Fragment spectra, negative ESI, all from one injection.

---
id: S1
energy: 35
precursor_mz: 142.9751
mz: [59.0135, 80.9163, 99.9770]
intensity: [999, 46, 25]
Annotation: Tentative composition C2H4ClO5-. Another ion of the same compound would help confirm this. (p = 0.59) The spectrum may be mixed. Eluted at 12.3 min.

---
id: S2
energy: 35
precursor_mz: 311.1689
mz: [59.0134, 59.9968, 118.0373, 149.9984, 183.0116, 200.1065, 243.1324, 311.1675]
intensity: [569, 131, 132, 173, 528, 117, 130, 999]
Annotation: Likely formula C17H28O3S ([M-H]-, ion C17H27O3S-). This scan alone may not settle the call. (p = 0.70). Eluted at 12.3 min.
Candidates for C17H28O3S [M-H]-, with the chance of each: 4-undecan-3-ylbenzenesulfonic acid, CCCCCCCCC(CC)c1ccc(S(=O)(=O)O)cc1, p=0.06 | 4-undecylbenzenesulfonic acid, CCCCCCCCCCCc1ccc(S(=O)(=O)O)cc1, p=0.04 | C11-LAS, CCCCCCC(CCCC)c1ccc(S(=O)(=O)O)cc1, p=0.03 | none of these, p=0.87
Peaks: m/z 59.0134 C2H3O2- | m/z 183.0116 C8H7O3S- | m/z 311.1675 C17H27O3S- (precursor)

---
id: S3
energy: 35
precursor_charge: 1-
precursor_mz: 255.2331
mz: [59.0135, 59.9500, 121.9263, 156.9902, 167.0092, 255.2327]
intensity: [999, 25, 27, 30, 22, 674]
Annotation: Likely formula C16H32O2 ([M-H]-, ion C16H31O2-). (p = 0.73). Eluted at 12.3 min.
Candidates for C16H32O2 [M-H]-, with the chance of each: Tetradecyl acetate, CCCCCCCCCCCCCCOC(C)=O, p=0.25 | none of these, p=0.75
Peaks: m/z 59.0135 C2H3O2- | m/z 255.2327 C16H31O2- (precursor)

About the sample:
Organism or sample type: Vibrio cholerae
Mass spectrometer: Thermo Fusion Orbitrap
Sample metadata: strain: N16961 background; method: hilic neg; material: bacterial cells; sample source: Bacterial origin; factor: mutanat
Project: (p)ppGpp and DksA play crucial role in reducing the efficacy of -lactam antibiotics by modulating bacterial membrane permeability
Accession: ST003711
